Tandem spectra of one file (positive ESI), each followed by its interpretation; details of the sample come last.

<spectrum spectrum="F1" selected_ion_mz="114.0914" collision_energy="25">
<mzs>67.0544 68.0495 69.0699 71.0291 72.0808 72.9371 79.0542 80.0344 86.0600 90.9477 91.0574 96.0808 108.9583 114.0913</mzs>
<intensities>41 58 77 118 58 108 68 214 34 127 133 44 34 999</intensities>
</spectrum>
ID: Ion formula probably C6H12NO+. The spectrum may be mixed. Retention time: 97 s.

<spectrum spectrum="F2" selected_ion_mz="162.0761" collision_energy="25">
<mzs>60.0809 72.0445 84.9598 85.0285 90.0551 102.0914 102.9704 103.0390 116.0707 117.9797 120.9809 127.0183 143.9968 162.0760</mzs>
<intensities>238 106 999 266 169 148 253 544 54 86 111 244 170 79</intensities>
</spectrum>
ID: Ion formula C6H12NO4+; adduct and structure open. The spectrum may be mixed. Retention time: 97 s.

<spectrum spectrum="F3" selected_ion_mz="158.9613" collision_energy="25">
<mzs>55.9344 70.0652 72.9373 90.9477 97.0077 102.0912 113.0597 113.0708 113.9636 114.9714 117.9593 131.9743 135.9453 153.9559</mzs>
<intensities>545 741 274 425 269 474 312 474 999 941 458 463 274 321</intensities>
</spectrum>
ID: Likely inorganic or metal-containing ion. Retention time: 99 s.

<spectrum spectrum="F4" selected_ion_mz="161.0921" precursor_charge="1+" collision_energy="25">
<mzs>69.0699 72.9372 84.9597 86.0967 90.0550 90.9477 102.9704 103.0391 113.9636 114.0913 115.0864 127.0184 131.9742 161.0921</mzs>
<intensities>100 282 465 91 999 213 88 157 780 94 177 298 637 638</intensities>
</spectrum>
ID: C6H13N2O3+; most likely C6H12N2O3 as [M+H]+. No structure assigned. Some main peaks are unassigned, so the spectrum may be mixed. Retention time: 100 s.

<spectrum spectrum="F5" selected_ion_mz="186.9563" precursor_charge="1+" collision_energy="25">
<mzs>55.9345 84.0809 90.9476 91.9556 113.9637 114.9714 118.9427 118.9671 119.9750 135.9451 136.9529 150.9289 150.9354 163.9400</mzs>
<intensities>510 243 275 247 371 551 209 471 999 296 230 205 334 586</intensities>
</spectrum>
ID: Likely inorganic or metal-containing ion. Retention time: 100 s.

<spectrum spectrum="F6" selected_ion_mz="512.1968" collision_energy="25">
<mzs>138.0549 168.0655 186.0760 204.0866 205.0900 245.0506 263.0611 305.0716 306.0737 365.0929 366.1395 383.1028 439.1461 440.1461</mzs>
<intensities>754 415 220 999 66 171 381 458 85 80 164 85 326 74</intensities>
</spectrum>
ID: Tentatively globo-H, CC(=O)NC1C(O)OC(CO)C(O)C1OC1OC(CO)C(O)C(O)C1OC1OC(C)C(O)C(O)C1O or a related isomer (C20H35NO15, [M+H-H2O]+). Class: Organooxygen compounds. The spectrum may be mixed. Retention time: 103 s.
Peak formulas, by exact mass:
  138.0549 = C7H8NO2+
  168.0655 = C8H10NO3+
  186.0760 = C8H12NO4+
  204.0866 = C8H14NO5+
  245.0506 = C6H13O10+
  263.0611 = C6H15O11+
  305.0716 = C8H17O12+
  365.0929 = C10H21O14+ (loss of C10H13N)
  366.1395 = C14H24NO10+ (loss of C6H10O4)
  439.1461 = C17H27O13+ (loss of C3H7NO)
Structure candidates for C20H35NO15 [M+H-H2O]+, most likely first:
  globo-H, CC(=O)NC1C(O)OC(CO)C(O)C1OC1OC(CO)C(O)C(O)C1OC1OC(C)C(O)C(O)C1O 0.15
  Glycan Le-X Trisaccharide, CC(=O)NC1C(O)OC(CO)C(OC2OC(CO)C(O)C(O)C2O)C1OC1OC(C)C(O)C(O)C1O 0.08
  Glycan Le-A Trisaccharide, CC(=O)NC1C(O)OC(CO)C(OC2OC(C)C(O)C(O)C2O)C1OC1OC(CO)C(O)C(O)C1O 0.06
  not listed 0.71

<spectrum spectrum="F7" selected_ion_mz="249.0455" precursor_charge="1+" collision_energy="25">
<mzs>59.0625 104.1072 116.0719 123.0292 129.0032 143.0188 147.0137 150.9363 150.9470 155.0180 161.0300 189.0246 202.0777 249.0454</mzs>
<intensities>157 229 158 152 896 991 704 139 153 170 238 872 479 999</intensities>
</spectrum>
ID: Precursor loses C2H4O2 to 189.0246. No formula scored well. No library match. Retention time: 104 s.

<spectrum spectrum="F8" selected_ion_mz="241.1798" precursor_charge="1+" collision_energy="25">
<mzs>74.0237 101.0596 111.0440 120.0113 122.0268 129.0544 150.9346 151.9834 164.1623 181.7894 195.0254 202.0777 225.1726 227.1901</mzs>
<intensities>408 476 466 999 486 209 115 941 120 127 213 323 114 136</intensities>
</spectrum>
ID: Ion formula C14H25O3+; adduct and structure open. Another ion of the same compound would help confirm this. Some main peaks are unassigned, so the spectrum may be mixed. The spectrum may be mixed. Retention time: 105 s.

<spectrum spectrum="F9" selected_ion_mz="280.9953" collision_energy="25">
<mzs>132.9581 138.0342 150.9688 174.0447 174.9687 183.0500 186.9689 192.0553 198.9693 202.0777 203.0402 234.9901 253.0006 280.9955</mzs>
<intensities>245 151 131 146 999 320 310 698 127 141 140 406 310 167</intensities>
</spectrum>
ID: Precursor loses CO to 253.0006, CH2O2 to 234.9901. No formula scored well. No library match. Retention time: 105 s.

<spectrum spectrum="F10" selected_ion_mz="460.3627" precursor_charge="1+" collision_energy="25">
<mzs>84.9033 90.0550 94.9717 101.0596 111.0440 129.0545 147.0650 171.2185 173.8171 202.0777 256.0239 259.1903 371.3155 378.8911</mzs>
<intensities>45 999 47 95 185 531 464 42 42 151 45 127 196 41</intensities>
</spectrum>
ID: Formula candidates: C25H50NO6+, score 0.89. Assuming C25H50NO6+: main product ions: 371.3155 C22H43O4+, 259.1903 C14H27O4+, 147.0650 C6H11O4+, 129.0545 C6H9O3+, 111.0440 C6H7O2+, 101.0596 C5H9O2+. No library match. Retention time: 106 s.

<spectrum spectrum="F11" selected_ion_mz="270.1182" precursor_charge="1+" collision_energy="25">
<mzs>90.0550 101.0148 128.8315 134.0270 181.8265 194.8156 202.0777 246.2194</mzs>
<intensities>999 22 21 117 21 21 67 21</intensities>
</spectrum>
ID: Precursor loses C6H12O6 to 90.0550. Low-mass fragments fit 90.0550 C3H8NO2+. Formula candidates: C9H20NO8+, score 0.52. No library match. Retention time: 108 s.

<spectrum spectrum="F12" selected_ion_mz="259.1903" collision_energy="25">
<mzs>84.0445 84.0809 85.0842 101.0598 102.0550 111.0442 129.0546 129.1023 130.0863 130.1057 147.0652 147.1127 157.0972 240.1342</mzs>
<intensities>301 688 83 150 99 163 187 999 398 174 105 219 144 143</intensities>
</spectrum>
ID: Low-mass fragments fit 147.0652 C6H11O4+, 129.0546 C6H9O3+, 101.0598 C5H9O2+, 84.0809 C5H10N+. No formula scored well. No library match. Retention time: 109 s.

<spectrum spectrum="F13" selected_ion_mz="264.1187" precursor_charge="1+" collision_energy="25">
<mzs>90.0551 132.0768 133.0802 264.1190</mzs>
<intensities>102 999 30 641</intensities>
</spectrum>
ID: [M+H]+ of C9H17N3O6; best candidate, uncertain: Creatine riboside, CN(CC(=O)O)C(N)=NC1OC(CO)C(O)C1O. Class: Carboxylic acids and derivatives. Retention time: 109 s.
Peak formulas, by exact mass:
  90.0551 = C3H8NO2+ (loss of C6H10N2O4)
  132.0768 = C4H10N3O2+ (loss of C5H8O4)
  264.1190 = precursor
Structure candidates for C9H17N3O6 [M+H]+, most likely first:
  Creatine riboside, CN(CC(=O)O)C(N)=NC1OC(CO)C(O)C1O 0.50
  CN(CC(=O)OC1OCC(O)C(O)C1O)C(=N)N (in silico) 0.03
  not listed 0.47

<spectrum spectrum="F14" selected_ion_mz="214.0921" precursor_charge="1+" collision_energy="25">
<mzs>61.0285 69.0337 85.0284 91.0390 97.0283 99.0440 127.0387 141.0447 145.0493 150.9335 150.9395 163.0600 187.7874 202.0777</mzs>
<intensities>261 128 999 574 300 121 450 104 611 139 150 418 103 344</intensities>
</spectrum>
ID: C6H16NO7+; most likely C6H12O7 as [M+NH4]+. No structure assigned. Class: Organooxygen compounds. Retention time: 110 s.
Peak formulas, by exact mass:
  61.0285 = C2H5O2+ (loss of C4H11NO5)
  69.0337 = C4H5O+ (loss of C2H11NO6)
  85.0284 = C4H5O2+ (loss of C2H11NO5)
  91.0390 = C3H7O3+ (loss of C3H9NO4)
  97.0283 = C5H5O2+ (loss of CH11NO5)
  99.0440 = C5H7O2+ (loss of CH9NO5)
Structure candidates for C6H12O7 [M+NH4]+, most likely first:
  2-hydroperoxy-6-(hydroxymethyl)oxane-3,4,5-triol, OCC1OC(OO)C(O)C(O)C1O 0.45
  6-(hydroperoxymethyl)oxane-2,3,4,5-tetrol, OOCC1OC(O)C(O)C(O)C1O 0.05
  not listed 0.50

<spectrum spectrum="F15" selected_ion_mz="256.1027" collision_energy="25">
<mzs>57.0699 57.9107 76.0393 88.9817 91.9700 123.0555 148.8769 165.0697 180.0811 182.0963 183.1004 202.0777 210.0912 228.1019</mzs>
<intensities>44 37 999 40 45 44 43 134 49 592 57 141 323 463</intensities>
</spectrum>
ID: Precursor loses C6H12O6 to 76.0393. Low-mass fragments fit 76.0393 C2H6NO2+. No formula scored well. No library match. Retention time: 110 s.

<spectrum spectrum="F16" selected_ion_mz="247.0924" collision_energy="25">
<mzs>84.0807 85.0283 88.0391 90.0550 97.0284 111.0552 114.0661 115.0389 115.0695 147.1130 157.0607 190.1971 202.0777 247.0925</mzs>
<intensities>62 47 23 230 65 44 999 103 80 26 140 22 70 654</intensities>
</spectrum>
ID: Ion formula probably C9H15N2O6+. Another ion of the same compound would help confirm this. Retention time: 112 s.

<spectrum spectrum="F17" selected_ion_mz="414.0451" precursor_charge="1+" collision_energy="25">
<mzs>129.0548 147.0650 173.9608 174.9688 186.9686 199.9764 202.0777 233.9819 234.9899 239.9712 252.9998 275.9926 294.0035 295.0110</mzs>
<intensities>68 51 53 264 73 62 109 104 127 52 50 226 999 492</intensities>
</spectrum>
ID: Likely inorganic or metal-containing ion. Retention time: 112 s.

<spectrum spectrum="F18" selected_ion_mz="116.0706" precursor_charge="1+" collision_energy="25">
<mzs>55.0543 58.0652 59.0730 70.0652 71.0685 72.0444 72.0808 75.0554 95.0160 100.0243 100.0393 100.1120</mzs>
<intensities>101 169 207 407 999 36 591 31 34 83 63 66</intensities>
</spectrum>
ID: C5H10NO2+; most likely C5H9NO2 as [M+H]+. No structure assigned. Retention time: 113 s.
Peak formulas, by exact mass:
  55.0543 = C4H7+ (loss of CH3NO2)
  58.0652 = C3H8N+ (loss of C2H2O2)
  70.0652 = C4H8N+ (loss of CH2O2)
  72.0808 = C4H10N+ (loss of CO2)
  100.0393 = C4H6NO2+ (loss of CH4)
Structure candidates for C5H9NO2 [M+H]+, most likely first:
  2-(prop-1-enylamino)acetic acid, CC=CNCC(=O)O 0.39
  2-(prop-1-en-2-ylamino)acetic acid, C=C(C)NCC(=O)O 0.13
  2,2-dimethyl-1,3-oxazolidin-5-one, CC1(C)NCC(=O)O1 0.05
  prop-2-enyl 2-aminoacetate, C=CCOC(=O)CN 0.04
  not listed 0.39

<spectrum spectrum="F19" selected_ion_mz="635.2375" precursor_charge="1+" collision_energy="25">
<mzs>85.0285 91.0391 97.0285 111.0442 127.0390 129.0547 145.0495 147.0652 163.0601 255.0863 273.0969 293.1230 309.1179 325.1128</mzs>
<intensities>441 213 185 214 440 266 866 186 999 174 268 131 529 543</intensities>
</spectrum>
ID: C24H43O19+; most likely C24H42O19 as [M+H]+. No structure assigned. Retention time: 114 s.
Peak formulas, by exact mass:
  85.0285 = C4H5O2+
  91.0391 = C3H7O3+
  97.0285 = C5H5O2+
  111.0442 = C6H7O2+
  127.0390 = C6H7O3+
  129.0547 = C6H9O3+
  145.0495 = C6H9O4+
  147.0652 = C6H11O4+
  163.0601 = C6H11O5+
  255.0863 = C12H15O6+
  273.0969 = C12H17O7+
  293.1230 = C12H21O8+
  309.1179 = C12H21O9+
  325.1128 = C12H21O10+

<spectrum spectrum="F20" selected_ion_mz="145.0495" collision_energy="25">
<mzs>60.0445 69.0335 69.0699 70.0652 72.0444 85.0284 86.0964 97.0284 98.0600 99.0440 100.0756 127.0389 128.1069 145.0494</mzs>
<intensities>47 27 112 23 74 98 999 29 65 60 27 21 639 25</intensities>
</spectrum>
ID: Low-mass fragments fit 99.0440 C5H7O2+, 85.0284 C4H5O2+, 72.0444 C3H6NO+, 69.0699 C5H9+. No formula scored well. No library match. The spectrum may be mixed. Retention time: 115 s.

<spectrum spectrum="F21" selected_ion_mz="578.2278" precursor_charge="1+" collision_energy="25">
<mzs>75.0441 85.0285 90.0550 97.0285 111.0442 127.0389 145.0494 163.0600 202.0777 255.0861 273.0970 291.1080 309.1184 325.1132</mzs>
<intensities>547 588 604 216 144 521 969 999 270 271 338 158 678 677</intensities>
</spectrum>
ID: Ion formula probably C21H40NO17+. Retention time: 118 s.
Peak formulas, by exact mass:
  75.0441 = C3H7O2+
  85.0285 = C4H5O2+
  97.0285 = C5H5O2+
  111.0442 = C6H7O2+
  127.0389 = C6H7O3+
  145.0494 = C6H9O4+
  163.0600 = C6H11O5+
  255.0861 = C12H15O6+
  273.0970 = C12H17O7+
  291.1080 = C12H19O8+
  309.1184 = C12H21O9+
  325.1132 = C12H21O10+

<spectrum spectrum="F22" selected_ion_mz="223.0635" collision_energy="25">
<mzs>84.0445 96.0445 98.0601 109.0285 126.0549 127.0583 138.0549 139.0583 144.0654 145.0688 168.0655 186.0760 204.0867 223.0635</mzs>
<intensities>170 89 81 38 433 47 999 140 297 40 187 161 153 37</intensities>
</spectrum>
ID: Low-mass fragments fit 144.0654 C6H10NO3+, 96.0445 C5H6NO+, 84.0445 C4H6NO+. No formula scored well. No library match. The spectrum may be mixed. Retention time: 122 s.

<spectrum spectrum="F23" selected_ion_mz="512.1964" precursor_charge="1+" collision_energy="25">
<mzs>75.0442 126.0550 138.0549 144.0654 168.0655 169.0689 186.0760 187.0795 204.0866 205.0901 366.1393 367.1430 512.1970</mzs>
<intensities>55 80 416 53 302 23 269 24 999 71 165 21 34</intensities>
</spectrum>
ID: Tentatively globo-H, CC(=O)NC1C(O)OC(CO)C(O)C1OC1OC(CO)C(O)C(O)C1OC1OC(C)C(O)C(O)C1O or a related isomer (C20H35NO15, [M+H-H2O]+). Class: Organooxygen compounds. Retention time: 123 s.
Peak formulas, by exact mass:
  75.0442 = C3H7O2+
  126.0550 = C6H8NO2+
  138.0549 = C7H8NO2+
  144.0654 = C6H10NO3+
  168.0655 = C8H10NO3+
  186.0760 = C8H12NO4+
  204.0866 = C8H14NO5+
  366.1393 = C14H24NO10+ (loss of C6H10O4)
  512.1970 = precursor
Structure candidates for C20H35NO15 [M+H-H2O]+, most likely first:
  globo-H, CC(=O)NC1C(O)OC(CO)C(O)C1OC1OC(CO)C(O)C(O)C1OC1OC(C)C(O)C(O)C1O 0.16
  Glycan Le-X Trisaccharide, CC(=O)NC1C(O)OC(CO)C(OC2OC(CO)C(O)C(O)C2O)C1OC1OC(C)C(O)C(O)C1O 0.08
  Glycan Le-A Trisaccharide, CC(=O)NC1C(O)OC(CO)C(OC2OC(C)C(O)C(O)C2O)C1OC1OC(CO)C(O)C(O)C1O 0.06
  not listed 0.70

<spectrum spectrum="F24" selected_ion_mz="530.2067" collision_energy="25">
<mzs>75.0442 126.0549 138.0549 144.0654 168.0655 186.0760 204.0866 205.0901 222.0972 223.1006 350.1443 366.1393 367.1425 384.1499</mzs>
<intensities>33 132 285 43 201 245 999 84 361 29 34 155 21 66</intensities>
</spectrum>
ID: Tentatively globo-H, CC(=O)NC1C(O)OC(CO)C(O)C1OC1OC(CO)C(O)C(O)C1OC1OC(C)C(O)C(O)C1O or a related isomer (C20H35NO15, [M+H]+). Class: Organooxygen compounds. Retention time: 125 s.
Peak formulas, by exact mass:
  126.0549 = C6H8NO2+
  138.0549 = C7H8NO2+
  144.0654 = C6H10NO3+
  168.0655 = C8H10NO3+
  186.0760 = C8H12NO4+
  204.0866 = C8H14NO5+
  222.0972 = C8H16NO6+
  366.1393 = C14H24NO10+ (loss of C6H12O5)
  384.1499 = C14H26NO11+ (loss of C6H10O4)
Structure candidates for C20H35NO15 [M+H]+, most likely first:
  Glycan Le-X Trisaccharide, CC(=O)NC1C(O)OC(CO)C(OC2OC(CO)C(O)C(O)C2O)C1OC1OC(C)C(O)C(O)C1O 0.10
  globo-H, CC(=O)NC1C(O)OC(CO)C(O)C1OC1OC(CO)C(O)C(O)C1OC1OC(C)C(O)C(O)C1O 0.07
  Lewis X Trisaccharide, CC(=O)NC(C=O)C(OC1OC(C)C(O)C(O)C1O)C(OC1OC(CO)C(O)C(O)C1O)C(O)CO 0.05
  Glycan Le-A Trisaccharide, CC(=O)NC1C(O)OC(CO)C(OC2OC(C)C(O)C(O)C2O)C1OC1OC(CO)C(O)C(O)C1O 0.04
  CC(=O)NC(C=O)C(OC1OC(CO)C(O)C(O)C1O)C(OC1OC(C)C(O)C(O)C1O)C(O)CO 0.03
  not listed 0.71

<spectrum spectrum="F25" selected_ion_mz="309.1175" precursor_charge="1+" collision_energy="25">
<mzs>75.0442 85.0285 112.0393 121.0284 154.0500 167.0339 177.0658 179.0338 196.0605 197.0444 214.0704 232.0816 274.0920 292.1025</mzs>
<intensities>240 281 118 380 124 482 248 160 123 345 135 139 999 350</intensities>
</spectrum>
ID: Ion formula probably C12H21O9+. Some main peaks are unassigned, so the spectrum may be mixed. Retention time: 125 s.

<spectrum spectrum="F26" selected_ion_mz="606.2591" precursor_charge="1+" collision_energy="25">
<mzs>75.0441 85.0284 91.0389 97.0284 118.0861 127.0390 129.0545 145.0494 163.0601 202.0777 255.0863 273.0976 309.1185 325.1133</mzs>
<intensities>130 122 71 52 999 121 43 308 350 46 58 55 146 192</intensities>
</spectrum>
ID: Ion formula probably C23H44NO17+. Retention time: 126 s.
Peak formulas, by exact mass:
  75.0441 = C3H7O2+
  85.0284 = C4H5O2+
  91.0389 = C3H7O3+
  97.0284 = C5H5O2+
  118.0861 = C5H12NO2+
  127.0390 = C6H7O3+
  129.0545 = C6H9O3+
  145.0494 = C6H9O4+
  163.0601 = C6H11O5+
  255.0863 = C12H15O6+
  273.0976 = C12H17O7+
  309.1185 = C12H21O9+
  325.1133 = C12H21O10+

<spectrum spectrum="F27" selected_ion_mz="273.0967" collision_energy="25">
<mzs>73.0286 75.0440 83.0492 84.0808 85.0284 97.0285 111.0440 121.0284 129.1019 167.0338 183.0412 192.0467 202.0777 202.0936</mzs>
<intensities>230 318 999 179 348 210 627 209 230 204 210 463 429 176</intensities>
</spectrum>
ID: Precursor loses C6H10O5 to 111.0440. Low-mass fragments fit 111.0440 C6H7O2+, 97.0285 C5H5O2+, 85.0284 C4H5O2+, 84.0808 C5H10N+, 83.0492 C5H7O+, 75.0440 C3H7O2+, 73.0286 C3H5O2+. No formula scored well. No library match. Retention time: 128 s.

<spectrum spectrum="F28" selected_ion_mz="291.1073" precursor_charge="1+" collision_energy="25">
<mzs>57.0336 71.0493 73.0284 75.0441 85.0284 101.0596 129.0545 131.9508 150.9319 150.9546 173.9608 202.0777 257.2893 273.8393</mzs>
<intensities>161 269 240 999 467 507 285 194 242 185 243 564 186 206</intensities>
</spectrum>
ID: Ion formula probably C12H19O8+. Retention time: 129 s.
Peak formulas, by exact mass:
  57.0336 = C3H5O+
  71.0493 = C4H7O+
  73.0284 = C3H5O2+
  75.0441 = C3H7O2+
  85.0284 = C4H5O2+
  101.0596 = C5H9O2+ (loss of C7H10O6)
  129.0545 = C6H9O3+ (loss of C6H10O5)
Structure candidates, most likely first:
  Neohesperidose, CC1OC(OC2C(O)OC(CO)C(O)C2O)C(O)C(O)C1O as [M+H-2H2O]+ 0.09
  C=CC(=O)OC(CO)(CO)C(CO)(CO)OC(=O)C=C as [M+H]+ 0.04
  not listed 0.87

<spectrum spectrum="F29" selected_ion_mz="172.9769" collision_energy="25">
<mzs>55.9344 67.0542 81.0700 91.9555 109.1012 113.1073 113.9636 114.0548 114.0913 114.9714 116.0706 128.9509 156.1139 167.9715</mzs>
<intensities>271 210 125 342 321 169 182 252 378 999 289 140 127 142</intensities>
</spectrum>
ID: Likely inorganic or metal-containing ion. Retention time: 129 s.

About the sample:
Species: Homo sapiens
MS platform: Thermo Fisher Scientific Orbitrap Fusion
Material: infant stool
Extract: methanol
Clinical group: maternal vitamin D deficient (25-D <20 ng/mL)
This injection: vitamin d status: Low; chromatography: Reversed phase; Phenomenex Luna C18 (100 mm x 1 mm, 3-micron, 100 angstrom Pore); sample source: Infant Stool MS Ionization
Data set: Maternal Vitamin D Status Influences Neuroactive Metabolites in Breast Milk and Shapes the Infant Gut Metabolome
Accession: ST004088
